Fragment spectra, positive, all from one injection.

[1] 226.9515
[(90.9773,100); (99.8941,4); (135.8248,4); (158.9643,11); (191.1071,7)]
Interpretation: Likely salt cluster ion: C3HO4F3Na3+. Retention 3.5 min. CE 25.

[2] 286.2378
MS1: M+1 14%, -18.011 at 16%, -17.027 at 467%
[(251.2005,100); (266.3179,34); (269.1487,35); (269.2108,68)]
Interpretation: Ion formula C16H32NO3+; adduct and structure open. This scan alone may not settle the call. Retention 3.5 min. CE 25.

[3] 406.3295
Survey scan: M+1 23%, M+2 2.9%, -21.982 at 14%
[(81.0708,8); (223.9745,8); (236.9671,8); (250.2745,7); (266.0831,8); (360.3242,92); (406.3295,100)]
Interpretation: Ion formula probably C23H45NNaO3+. Retention 3.5 min. CE 25.

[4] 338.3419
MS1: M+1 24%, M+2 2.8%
[(81.0703,17) [C6H9+]; (83.0861,29) [C6H11+]; (88.1126,64) [C5H14N+]; (93.0378,12); (95.0859,23) [C7H11+]; (97.1015,22) [C7H13+]; (109.1019,15) [C8H13+]; (111.0806,18) [C7H11O+]; (111.1167,18) [C8H15+]; (114.0922,18) [C6H12NO+]; (116.0419,13); (161.0328,13); (189.0328,14); (191.1019,14); (191.1794,18); (303.3081,18); (321.3140,32); (338.3431,100) [precursor]]
Interpretation: Likely the lipid FA 22:1 amide (C22H43NO, [M+H]+). Retention 3.5 min. CE 25.

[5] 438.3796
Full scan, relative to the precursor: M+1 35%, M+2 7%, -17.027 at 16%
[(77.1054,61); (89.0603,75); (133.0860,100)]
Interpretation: Ion C23H52NO6+, likely [M+NH4]+ of C23H48O6; structure open. Class: Organooxygen compounds. This scan alone may not settle the call. Retention 3.6 min. CE 25.
Chance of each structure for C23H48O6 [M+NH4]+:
2-[2-[2-[2-(2-tridecoxyethoxy)ethoxy]ethoxy]ethoxy]ethanol, CCCCCCCCCCCCCOCCOCCOCCOCCOCCO (0.17)
CCCCCCCCCCCC(C)OCCOCCOCCOCCOCCO (in silico) (0.04)
something else (0.79)

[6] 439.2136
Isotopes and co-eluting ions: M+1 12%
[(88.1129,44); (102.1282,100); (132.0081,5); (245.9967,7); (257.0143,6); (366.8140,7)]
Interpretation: Low-mass fragments fit 102.1282 C6H16N+, 88.1129 C5H14N+. No formula scored well. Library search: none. Retention 3.6 min. CE 25.

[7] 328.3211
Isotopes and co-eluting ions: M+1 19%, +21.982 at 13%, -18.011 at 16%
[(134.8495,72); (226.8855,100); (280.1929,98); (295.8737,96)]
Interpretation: Ion formula C20H42NO2+; adduct and structure open. Some main peaks are unassigned, so the spectrum may be mixed. Retention 3.6 min. CE 25.

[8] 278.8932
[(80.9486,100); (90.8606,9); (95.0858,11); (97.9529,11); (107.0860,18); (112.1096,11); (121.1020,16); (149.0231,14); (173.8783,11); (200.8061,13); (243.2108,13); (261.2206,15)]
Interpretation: No formula scored well. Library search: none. The spectrum may be mixed. Retention 3.6 min. CE 25.

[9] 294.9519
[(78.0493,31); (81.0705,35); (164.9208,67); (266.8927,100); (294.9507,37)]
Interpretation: Reads as inorganic or metal-containing ion. This scan alone may not settle the call. The spectrum may be mixed. Retention 3.6 min. CE 25.

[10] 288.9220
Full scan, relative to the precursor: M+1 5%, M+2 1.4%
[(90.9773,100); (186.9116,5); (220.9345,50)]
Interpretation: Reads as inorganic or metal-containing ion. Retention 3.6 min. CE 25.

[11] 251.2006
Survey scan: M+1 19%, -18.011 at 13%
[(81.0706,22) [C6H9+]; (85.1017,15) [C6H13+]; (93.0705,16) [C7H9+]; (95.0863,22) [C7H11+]; (99.0812,24) [C6H11O+]; (105.0704,14) [C8H9+]; (107.0864,14) [C8H11+]; (109.1016,25) [C8H13+]; (119.0860,24) [C9H11+]; (121.1016,29) [C9H13+]; (123.1166,14) [C9H15+]; (131.0856,29) [C10H11+]; (133.1015,20) [C10H13+]; (135.0802,22) [C9H11O+]; (135.1167,17) [C10H15+]; (147.1174,16) [C11H15+]; (159.1163,15); (215.1795,33) [C16H23+]; (223.9772,30); (233.1909,34) [C16H25O+]; (241.9878,77); (251.2007,100) [precursor]]
Interpretation: Ion formula C16H27O2+; adduct and structure open. Retention 3.6 min. CE 25.

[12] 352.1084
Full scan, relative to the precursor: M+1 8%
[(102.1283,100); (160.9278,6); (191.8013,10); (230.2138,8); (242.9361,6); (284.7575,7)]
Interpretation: Low-mass fragments fit 102.1283 C6H16N+. Tentative formulas, best first: C9H22NO13+ 0.41. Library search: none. Retention 3.6 min. CE 25.

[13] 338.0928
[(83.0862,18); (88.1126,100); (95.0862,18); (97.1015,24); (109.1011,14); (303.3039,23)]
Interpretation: Low-mass fragments fit 97.1015 C7H13+, 95.0862 C7H11+, 88.1126 C5H14N+, 83.0862 C6H11+. No formula scored well. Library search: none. The spectrum may be mixed. Retention 3.6 min. CE 25.

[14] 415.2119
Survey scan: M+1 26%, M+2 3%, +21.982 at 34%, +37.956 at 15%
[(119.0859,100) [C9H11+]]
Interpretation: Ion formula probably C24H31O6+. Retention 3.6 min. CE 25.
Chance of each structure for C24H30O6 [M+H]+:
Dimethyldibenzylidene sorbitol, Cc1ccc(C2OC3COC(c4ccc(C)c(C)c4)OC3C(C(O)CO)O2)cc1C (0.07)
CCc1ccc(C2OC3COC(c4ccc(CC)cc4)OC3C(C(O)CO)O2)cc1 (0.04)
something else (0.89)

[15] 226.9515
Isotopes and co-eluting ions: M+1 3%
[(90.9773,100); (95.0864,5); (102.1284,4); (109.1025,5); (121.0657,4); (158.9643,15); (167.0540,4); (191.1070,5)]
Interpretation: Likely salt cluster ion: C3HO4F3Na3+. Retention 3.6 min. CE 25.

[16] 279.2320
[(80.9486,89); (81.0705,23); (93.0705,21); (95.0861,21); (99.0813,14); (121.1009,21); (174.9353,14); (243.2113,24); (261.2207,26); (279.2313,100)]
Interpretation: Low-mass fragments fit 99.0813 C6H11O+, 95.0861 C7H11+, 93.0705 C7H9+, 81.0705 C6H9+. No formula scored well. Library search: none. The spectrum may be mixed. Retention 3.6 min. CE 25.

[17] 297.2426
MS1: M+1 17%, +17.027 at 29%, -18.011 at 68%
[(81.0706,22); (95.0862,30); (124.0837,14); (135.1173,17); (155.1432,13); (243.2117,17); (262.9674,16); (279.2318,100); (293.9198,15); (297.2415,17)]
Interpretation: Ion formula C18H33O3+; adduct and structure open. Retention 3.7 min. CE 25.

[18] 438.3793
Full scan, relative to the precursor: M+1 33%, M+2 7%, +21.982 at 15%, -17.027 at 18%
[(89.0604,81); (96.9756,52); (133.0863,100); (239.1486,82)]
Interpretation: Ion formula probably C23H52NO6+. Retention 3.7 min. CE 25.
Chance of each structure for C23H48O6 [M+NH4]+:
2-[2-[2-[2-(2-tridecoxyethoxy)ethoxy]ethoxy]ethoxy]ethanol, CCCCCCCCCCCCCOCCOCCOCCOCCOCCO (0.24)
something else (0.76)

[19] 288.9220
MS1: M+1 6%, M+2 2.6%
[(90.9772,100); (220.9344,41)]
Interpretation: Reads as inorganic or metal-containing ion. Retention 3.7 min. CE 25.

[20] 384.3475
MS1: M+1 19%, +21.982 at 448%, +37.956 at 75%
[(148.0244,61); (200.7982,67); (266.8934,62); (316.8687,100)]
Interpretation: Ion formula probably C23H46NO3+. Some main peaks are unassigned, so the spectrum may be mixed. Retention 3.7 min. CE 25.

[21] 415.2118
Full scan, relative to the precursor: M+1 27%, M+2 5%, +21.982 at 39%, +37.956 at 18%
[(119.0859,100) [C9H11+]]
Interpretation: Ion formula probably C24H31O6+. Retention 3.7 min. CE 25.
Chance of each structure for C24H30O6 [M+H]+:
Dimethyldibenzylidene sorbitol, Cc1ccc(C2OC3COC(c4ccc(C)c(C)c4)OC3C(C(O)CO)O2)cc1C (0.28)
CCc1ccc(C2OC3COC(c4ccc(CC)cc4)OC3C(C(O)CO)O2)cc1 (0.05)
something else (0.67)

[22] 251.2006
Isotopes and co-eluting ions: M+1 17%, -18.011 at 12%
[(81.0708,15) [C6H9+]; (85.1018,12) [C6H13+]; (93.0705,20) [C7H9+]; (95.0861,17) [C7H11+]; (97.0653,17) [C6H9O+]; (107.0861,19) [C8H11+]; (109.1018,11) [C8H13+]; (113.0964,16) [C7H13O+]; (119.0863,16) [C9H11+]; (121.1013,22) [C9H13+]; (123.1179,11) [C9H15+]; (127.1123,19) [C8H15O+]; (131.0862,13) [C10H11+]; (133.1015,23) [C10H13+]; (135.0804,18) [C9H11O+]; (135.1175,13) [C10H15+]; (147.1165,10); (215.1796,20) [C16H23+]; (223.9775,24); (233.1905,23) [C16H25O+]; (241.9883,69); (251.2015,100) [precursor]]
Interpretation: Ion formula C16H27O2+; adduct and structure open. Retention 3.7 min. CE 25.

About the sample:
Organism or sample type: Homo sapiens
Mass spectrometer: Thermo Q Exactive Orbitrap
Run details: blank or medium control
Run details: method: positive ion mode; medium: DMEM with 10% fetal bovine serum; strain: RCC4; genotype: control shRNA (shNC); extract: methanol-chloroform lipid extraction; material: renal cancer cells
Dataset: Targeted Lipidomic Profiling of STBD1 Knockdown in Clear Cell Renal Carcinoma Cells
